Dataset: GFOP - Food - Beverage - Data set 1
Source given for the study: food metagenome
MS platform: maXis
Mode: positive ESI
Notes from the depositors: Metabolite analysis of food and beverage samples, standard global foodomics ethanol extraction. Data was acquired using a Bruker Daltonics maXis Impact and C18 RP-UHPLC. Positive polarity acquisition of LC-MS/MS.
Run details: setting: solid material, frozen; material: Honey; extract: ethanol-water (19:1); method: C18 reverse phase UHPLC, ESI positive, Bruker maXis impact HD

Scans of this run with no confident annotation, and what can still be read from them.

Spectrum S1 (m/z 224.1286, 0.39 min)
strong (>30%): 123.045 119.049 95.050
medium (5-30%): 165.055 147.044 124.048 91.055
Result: [M]+ of C12H18NO3, probably tyrosine betaine, C[N+](C)(C)C(Cc1ccc(O)cc1)C(=O)O.
Assigned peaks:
m/z 165.055 C9H9O3+ (piece *C(Cc1ccc(O)cc1)C(=O)O)
m/z 147.044 C9H7O2+ (loss of C3H11NO)
m/z 123.045 C7H7O2+
m/z 119.049 C8H7O+
m/z 95.050 C6H7O+ (piece *c1ccc(O)cc1)
m/z 91.055 C7H7+ benzyl/tropylium
Possible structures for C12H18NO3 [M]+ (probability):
72% tyrosine betaine, C[N+](C)(C)C(Cc1ccc(O)cc1)C(=O)O
28% other

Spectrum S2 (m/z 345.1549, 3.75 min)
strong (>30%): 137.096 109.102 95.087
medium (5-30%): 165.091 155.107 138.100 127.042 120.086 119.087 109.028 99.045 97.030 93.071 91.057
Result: Composition C16H25O8+; not identified further. A better scan would help confirm this.
Assigned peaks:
m/z 165.091 C10H13O2+
m/z 155.107 C9H15O2+
m/z 137.096 C9H13O+
m/z 109.102 C8H13+
m/z 109.028 C6H5O2+
m/z 99.045 C5H7O2+
m/z 93.071 C7H9+

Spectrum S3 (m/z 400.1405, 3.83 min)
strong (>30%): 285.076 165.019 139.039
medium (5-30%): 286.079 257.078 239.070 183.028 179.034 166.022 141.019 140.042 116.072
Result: C21H22NO7+; most likely C21H21NO7 as [M+H]+. No structure assigned. Likely class: Flavonoids.
Assigned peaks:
m/z 285.076 C16H13O5+
m/z 239.070 C15H11O3+
m/z 179.034 C9H7O4+
m/z 165.019 C8H5O4+
m/z 141.019 C6H5O4+
m/z 139.039 C7H7O3+
m/z 116.072 C5H10NO2+

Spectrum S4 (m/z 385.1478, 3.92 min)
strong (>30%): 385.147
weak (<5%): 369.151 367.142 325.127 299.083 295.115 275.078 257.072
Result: Ion formula probably C16H26NaO9+.

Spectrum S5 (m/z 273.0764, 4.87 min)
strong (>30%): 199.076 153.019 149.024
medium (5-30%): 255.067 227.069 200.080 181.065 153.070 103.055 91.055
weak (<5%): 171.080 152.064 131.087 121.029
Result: [M+H]+ of C15H12O5; best candidate, uncertain: Pinobanksin, O=C1c2c(O)cc(O)cc2OC(c2ccccc2)C1O. Likely class: Flavonoids.
Assigned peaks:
m/z 255.067 C15H11O4+ (loss of H2O)
m/z 199.076 C13H11O2+ (loss of C2H2O3)
m/z 181.065 C13H9O+ (loss of C2H4O4)
m/z 171.080 C12H11O+
m/z 153.070 C12H9+
m/z 153.019 C7H5O4+
m/z 149.024 C8H5O3+
m/z 121.029 C7H5O2+
m/z 103.055 C8H7+
m/z 91.055 C7H7+
Possible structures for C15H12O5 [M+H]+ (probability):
65% Pinobanksin, O=C1c2c(O)cc(O)cc2OC(c2ccccc2)C1O
5% 4,6,7-trihydroxy-3-phenyl-3,4-dihydrochromen-2-one, O=C1Oc2cc(O)c(O)cc2C(O)C1c1ccccc1
30% other

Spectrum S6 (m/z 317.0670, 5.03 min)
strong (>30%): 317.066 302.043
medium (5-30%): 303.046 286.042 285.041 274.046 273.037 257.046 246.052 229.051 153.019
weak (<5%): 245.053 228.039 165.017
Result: Ion formula probably C16H13O7+. A better scan would help confirm this.
Assigned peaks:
m/z 317.066 precursor
m/z 302.043 C15H10O7+•
m/z 285.041 C15H9O6+ (loss of CH4O)
m/z 274.046 C14H10O6+•
m/z 257.046 C14H9O5+ (loss of C2H4O2)
m/z 246.052 C13H10O5+•
m/z 153.019 C7H5O4+

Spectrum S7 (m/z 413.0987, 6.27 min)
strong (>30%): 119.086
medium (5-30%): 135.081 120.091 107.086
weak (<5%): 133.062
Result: By mass alone: 135.081 C9H11O+, 119.086 C9H11+, 107.086 C8H11+. Formula: undetermined. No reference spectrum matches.

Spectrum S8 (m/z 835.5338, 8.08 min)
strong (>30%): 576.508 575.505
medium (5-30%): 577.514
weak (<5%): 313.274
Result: A weak lead: PI 34:2, C43H79O13P, [M+H]+.
Assigned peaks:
m/z 575.505 C37H67O4+
m/z 313.274 C19H37O3+

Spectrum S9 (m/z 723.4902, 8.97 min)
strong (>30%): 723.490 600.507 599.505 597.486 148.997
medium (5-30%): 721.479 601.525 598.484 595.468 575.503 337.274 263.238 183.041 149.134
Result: Tentatively 1-palmitoyl-2-linoleoyl-glycero-3-phosphoethanol, CCCCCC=CCC=CCCCCCCCC(=O)OC(COC(=O)CCCCCCCCCCCCCCC)COP(=O)(O)OCC or a related isomer (C39H73O8P, [M+Na]+).
Assigned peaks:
m/z 723.490 precursor
m/z 599.505 C37H68NaO4+
m/z 337.274 C21H37O3+
m/z 263.238 C18H31O+
m/z 148.997 C2H7NaO4P+

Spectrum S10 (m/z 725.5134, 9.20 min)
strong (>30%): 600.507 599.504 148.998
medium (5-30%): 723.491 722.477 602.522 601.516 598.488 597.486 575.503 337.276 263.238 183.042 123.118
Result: C41H74O8P+; most likely C41H73O8P as [M+H]+. No structure assigned.
Assigned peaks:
m/z 599.504 C39H67O4+
m/z 575.503 C37H67O4+
m/z 337.276 C21H37O3+
m/z 263.238 C18H31O+
m/z 183.042 C5H12O5P+
Possible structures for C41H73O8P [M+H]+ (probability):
30% CCCCCC=CCC=CCCCCCCCC(=O)OCC(COP(=O)(O)OCC)OC(=O)CCCCCCCC=CCC=CCCCCC
9% CCC=CCC=CCC=CCCCCCCCCCC(=O)OC(COC(=O)CCCCCCCC=CCCCCCC)COP(=O)(O)OCC
61% other

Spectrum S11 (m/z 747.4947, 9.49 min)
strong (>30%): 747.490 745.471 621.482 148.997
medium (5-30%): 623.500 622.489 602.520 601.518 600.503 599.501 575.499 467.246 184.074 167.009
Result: Tentatively CCCCCC=CCC=CCCCCCCCC(=O)OCC(COP(=O)(O)OCC)OC(=O)CCCCCCCC=CCC=CCCCCC or a related isomer (C41H73O8P, [M+Na]+). Likely class: Glycerophospholipids.
Assigned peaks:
m/z 747.490 precursor
m/z 623.500 C39H68NaO4+
m/z 599.501 C37H68NaO4+
m/z 184.074 C9H12O4+•
m/z 167.009 C2H9NaO5P+
m/z 148.997 C2H7NaO4P+
Possible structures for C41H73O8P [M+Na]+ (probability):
50% CCCCCC=CCC=CCCCCCCCC(=O)OCC(COP(=O)(O)OCC)OC(=O)CCCCCCCC=CCC=CCCCCC
7% CCCC=CCC=CCCCCCCCC(=O)OCC(COP(=O)(O)OCC)OC(=O)CCCCCCCCCC=CCC=CCCCCC
3% CCCCC=CCC=CCCCCCCCC(=O)OCC(COP(=O)(O)OCC)OC(=O)CCCCCCCC=CCC=CCCCCCC
40% other

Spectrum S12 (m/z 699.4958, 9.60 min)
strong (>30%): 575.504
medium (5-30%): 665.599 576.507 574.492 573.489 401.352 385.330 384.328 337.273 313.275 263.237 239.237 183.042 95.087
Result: Ion formula probably C39H72O8P+. Another ion of the same compound would help confirm this.
Assigned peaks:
m/z 575.504 C37H67O4+
m/z 573.489 C37H65O4+
m/z 313.275 C19H37O3+
m/z 263.237 C18H31O+
m/z 239.237 C16H31O+
m/z 183.042 C5H12O5P+
m/z 95.087 C7H11+

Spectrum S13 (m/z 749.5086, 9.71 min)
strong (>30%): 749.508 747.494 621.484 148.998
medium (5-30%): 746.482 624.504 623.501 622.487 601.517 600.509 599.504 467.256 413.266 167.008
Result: Tentatively CCCCCC=CCC=CCCCCCCCC(=O)OC(COC(=O)CCCCCCCC=CCCCCCCCC)COP(=O)(O)OCC or a related isomer (C41H75O8P, [M+Na]+). Likely class: Glycerophospholipids.
Assigned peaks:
m/z 749.508 precursor
m/z 601.517 C37H70NaO4+
m/z 167.008 C2H9NaO5P+
m/z 148.998 C2H7NaO4P+
Possible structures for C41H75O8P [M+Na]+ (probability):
50% CCCCCC=CCC=CCCCCCCCC(=O)OC(COC(=O)CCCCCCCC=CCCCCCCCC)COP(=O)(O)OCC
8% CCC=CCC=CCC=CCCCCCCCCCC(=O)OC(COC(=O)CCCCCCCCCCCCCCC)COP(=O)(O)OCC
4% CCCC=CCC=CCCCCCCCC(=O)OC(COC(=O)CCCCCCCCCC=CCCCCCCCC)COP(=O)(O)OCC
38% other

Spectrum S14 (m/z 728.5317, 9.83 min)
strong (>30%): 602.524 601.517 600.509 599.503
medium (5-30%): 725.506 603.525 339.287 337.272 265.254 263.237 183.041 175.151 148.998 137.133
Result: By mass alone: 137.133 C10H17+. Formula: undetermined. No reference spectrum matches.

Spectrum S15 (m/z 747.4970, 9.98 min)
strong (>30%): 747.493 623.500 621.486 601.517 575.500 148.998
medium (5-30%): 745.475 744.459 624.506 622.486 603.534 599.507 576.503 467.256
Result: C41H73NaO8P+; most likely C41H73O8P as [M+Na]+. No structure assigned. Another ion of the same compound would help confirm this.
Assigned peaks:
m/z 747.493 precursor
m/z 623.500 C39H68NaO4+
m/z 601.517 C37H70NaO4+
m/z 599.507 C39H67O4+
m/z 575.500 C35H68NaO4+
m/z 148.998 C2H7NaO4P+

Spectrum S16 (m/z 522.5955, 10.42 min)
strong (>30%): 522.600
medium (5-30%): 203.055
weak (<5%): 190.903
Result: Ion formula probably C36H76N+.

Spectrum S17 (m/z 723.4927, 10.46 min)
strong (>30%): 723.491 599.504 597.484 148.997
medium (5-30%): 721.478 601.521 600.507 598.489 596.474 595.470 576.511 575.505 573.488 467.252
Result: Formula candidates: C39H73NaO8P+, score 0.24. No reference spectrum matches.

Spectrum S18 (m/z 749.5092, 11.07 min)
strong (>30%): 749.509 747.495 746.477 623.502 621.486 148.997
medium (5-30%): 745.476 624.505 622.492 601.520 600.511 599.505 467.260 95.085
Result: Tentatively CCCCCC=CCC=CCCCCCCCC(=O)OC(COC(=O)CCCCCCCC=CCCCCCCCC)COP(=O)(O)OCC or a related isomer (C41H75O8P, [M+Na]+).
Assigned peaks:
m/z 749.509 precursor
m/z 148.997 C2H7NaO4P+
Possible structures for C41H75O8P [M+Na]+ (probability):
51% CCCCCC=CCC=CCCCCCCCC(=O)OC(COC(=O)CCCCCCCC=CCCCCCCCC)COP(=O)(O)OCC
8% CCC=CCC=CCC=CCCCCCCCCCC(=O)OC(COC(=O)CCCCCCCCCCCCCCC)COP(=O)(O)OCC
4% CCCC=CCC=CCCCCCCCC(=O)OC(COC(=O)CCCCCCCCCC=CCCCCCCCC)COP(=O)(O)OCC
37% other

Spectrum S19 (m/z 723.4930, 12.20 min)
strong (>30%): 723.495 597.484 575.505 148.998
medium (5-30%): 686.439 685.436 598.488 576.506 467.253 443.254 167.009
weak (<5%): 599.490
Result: Tentatively CCCCCC=CCC=CCCCCCCCC(=O)OCC(COP(=O)(O)OCC)OC(=O)CCCCCCCCCCCCCCC or a related isomer (C39H73O8P, [M+Na]+).
Assigned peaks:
m/z 723.495 precursor
m/z 467.253 C23H41NaO6P+
m/z 443.254 C21H41NaO6P+
m/z 167.009 C2H9NaO5P+
m/z 148.998 C2H7NaO4P+
Possible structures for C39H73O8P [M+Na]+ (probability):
30% 1-palmitoyl-2-linoleoyl-glycero-3-phosphoethanol, CCCCCC=CCC=CCCCCCCCC(=O)OC(COC(=O)CCCCCCCCCCCCCCC)COP(=O)(O)OCC
20% CCCCCC=CCC=CCCCCCCCC(=O)OCC(COP(=O)(O)OCC)OC(=O)CCCCCCCCCCCCCCC
4% CCCCCC=CCC=CCCCCCCCC(=O)OC(COC(=O)C(C)CCCCCCCCCCCCC)COP(=O)(O)OCC
46% other

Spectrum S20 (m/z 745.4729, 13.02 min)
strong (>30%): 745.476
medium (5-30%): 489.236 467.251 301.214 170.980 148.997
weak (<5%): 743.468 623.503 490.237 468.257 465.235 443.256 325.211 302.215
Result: Ion formula probably C41H69NaO8P+. What was isolated is the M+2 isotope of that ion.

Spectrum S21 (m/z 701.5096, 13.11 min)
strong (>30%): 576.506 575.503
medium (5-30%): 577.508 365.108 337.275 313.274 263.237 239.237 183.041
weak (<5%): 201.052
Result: Tentatively 1-palmitoyl-2-linoleoyl-glycero-3-phosphoethanol, CCCCCC=CCC=CCCCCCCCC(=O)OC(COC(=O)CCCCCCCCCCCCCCC)COP(=O)(O)OCC or a related isomer (C39H73O8P, [M+H]+). Likely class: Glycerophospholipids.
Assigned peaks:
m/z 575.503 C37H67O4+
m/z 337.275 C21H37O3+
m/z 313.274 C19H37O3+
m/z 263.237 C18H31O+
m/z 239.237 C16H31O+
m/z 201.052 C5H14O6P+
Possible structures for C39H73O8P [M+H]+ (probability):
54% 1-palmitoyl-2-linoleoyl-glycero-3-phosphoethanol, CCCCCC=CCC=CCCCCCCCC(=O)OC(COC(=O)CCCCCCCCCCCCCCC)COP(=O)(O)OCC
13% CCCCCC=CCC=CCCCCCCCC(=O)OCC(COP(=O)(O)OCC)OC(=O)CCCCCCCCCCCCCCC
3% CCCCCC=CCC=CCCCCCCCC(=O)OC(COC(=O)C(C)CCCCCCCCCCCCC)COP(=O)(O)OCC
30% other
